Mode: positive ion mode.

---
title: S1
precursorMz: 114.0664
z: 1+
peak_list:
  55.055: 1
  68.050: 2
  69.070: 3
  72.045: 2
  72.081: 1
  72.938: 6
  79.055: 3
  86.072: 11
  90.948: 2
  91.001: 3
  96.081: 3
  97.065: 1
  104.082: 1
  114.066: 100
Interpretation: [M+H]+ of C4H7N3O; a weak lead is Creatinine, CN1CC(=O)NC1=N or something close to it. tR 28.3 min.

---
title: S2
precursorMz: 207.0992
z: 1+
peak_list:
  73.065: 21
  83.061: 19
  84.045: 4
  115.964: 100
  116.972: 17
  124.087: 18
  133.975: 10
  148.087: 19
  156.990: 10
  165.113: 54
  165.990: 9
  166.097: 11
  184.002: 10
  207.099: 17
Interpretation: Fragments with one fitting formula: 166.097 C8H12N3O+, 148.087 C8H10N3+, 124.087 C6H10N3+, 83.061 C4H7N2+, 73.065 C4H9O+. Formula: undetermined. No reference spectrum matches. tR 28.3 min.

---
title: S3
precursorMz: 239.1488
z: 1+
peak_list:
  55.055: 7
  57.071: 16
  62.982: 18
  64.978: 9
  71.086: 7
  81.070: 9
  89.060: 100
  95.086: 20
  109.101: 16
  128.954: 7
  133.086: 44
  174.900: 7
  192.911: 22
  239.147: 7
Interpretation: Likely pentaethylene glycol, OCCOCCOCCOCCOCCO or a close isomer (C10H22O6, [M+H]+). Likely class: Organooxygen compounds. tR 28.3 min.
Assigned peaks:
- 239.147 C10H23O6+ (precursor)
- 133.086 C6H13O3+
- 109.101 C8H13+
- 95.086 C7H11+
- 89.060 C4H9O2+
- 81.070 C6H9+
- 71.086 C5H11+
- 57.071 C4H9+
- 55.055 C4H7+
Possible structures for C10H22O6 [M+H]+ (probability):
- pentaethylene glycol, OCCOCCOCCOCCOCCO (0.43)
- none of these (0.57)

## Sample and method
Mass spectrometer: Q Exactive Plus
Study design: Large intestine from mice infected with Trypanosoma cruzi or uninfected, treated with carnitine, benznidazole or vehicle during acute Chagas disease. The study examines metabolic effects of treatment on the tissue.
Run type: blank
Project: acute stage Chagas disease carnitine treatment, large intestine (negative mode)
Repository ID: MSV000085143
